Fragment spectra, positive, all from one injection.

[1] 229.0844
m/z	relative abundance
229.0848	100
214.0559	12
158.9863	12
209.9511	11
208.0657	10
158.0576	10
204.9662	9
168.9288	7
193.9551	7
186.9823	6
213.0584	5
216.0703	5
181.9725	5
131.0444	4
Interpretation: The ion is C14H13O3+. This scan alone may not settle the call. RT 622 s.

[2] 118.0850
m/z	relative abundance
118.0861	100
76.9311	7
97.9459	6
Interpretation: Likely inorganic or metal-containing ion. This scan alone may not settle the call. Confidence 0.74. RT 628 s.

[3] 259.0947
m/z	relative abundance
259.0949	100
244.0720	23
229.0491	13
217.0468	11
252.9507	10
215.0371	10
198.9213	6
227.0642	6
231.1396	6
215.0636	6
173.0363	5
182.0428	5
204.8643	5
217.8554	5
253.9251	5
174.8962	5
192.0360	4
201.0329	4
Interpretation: The ion is C15H15O4+. This scan alone may not settle the call. RT 628 s.

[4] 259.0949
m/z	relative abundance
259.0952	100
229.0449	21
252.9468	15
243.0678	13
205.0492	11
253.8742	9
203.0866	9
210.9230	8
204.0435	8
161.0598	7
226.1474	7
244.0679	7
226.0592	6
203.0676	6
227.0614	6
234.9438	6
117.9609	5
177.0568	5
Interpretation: The ion is C15H15O4+. This scan alone may not settle the call. RT 630 s.

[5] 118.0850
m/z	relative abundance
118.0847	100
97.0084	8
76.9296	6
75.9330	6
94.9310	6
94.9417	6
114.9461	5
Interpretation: Likely inorganic or metal-containing ion. This scan alone may not settle the call. Confidence 0.67. RT 631 s.

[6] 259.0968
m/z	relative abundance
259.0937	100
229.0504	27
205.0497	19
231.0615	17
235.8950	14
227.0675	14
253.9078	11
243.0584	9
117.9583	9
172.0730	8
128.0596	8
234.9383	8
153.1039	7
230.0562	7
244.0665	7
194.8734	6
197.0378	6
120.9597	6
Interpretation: Ion formula probably C15H15O4+. RT 642 s.

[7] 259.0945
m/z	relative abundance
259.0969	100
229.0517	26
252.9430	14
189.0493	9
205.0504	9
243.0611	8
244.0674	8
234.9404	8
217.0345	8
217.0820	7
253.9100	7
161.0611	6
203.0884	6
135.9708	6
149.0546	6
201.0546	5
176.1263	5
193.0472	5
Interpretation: The ion is C15H15O4+. This scan alone may not settle the call. RT 644 s.

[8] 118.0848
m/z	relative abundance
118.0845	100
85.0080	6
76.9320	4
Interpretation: Likely inorganic or metal-containing ion. This scan alone may not settle the call. Confidence 0.72. RT 648 s.

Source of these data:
Organism: Citrus sinensis
MS platform: maXis 4G
Preparation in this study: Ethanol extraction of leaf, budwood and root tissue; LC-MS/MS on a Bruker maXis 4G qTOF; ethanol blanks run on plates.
Material: Leaf
Setting: orchard grove
Genotype: rootstock Cleopatra Mandarin
Strain: Temple scion
Extract: ethanol
Disease rating: 3.5
Study: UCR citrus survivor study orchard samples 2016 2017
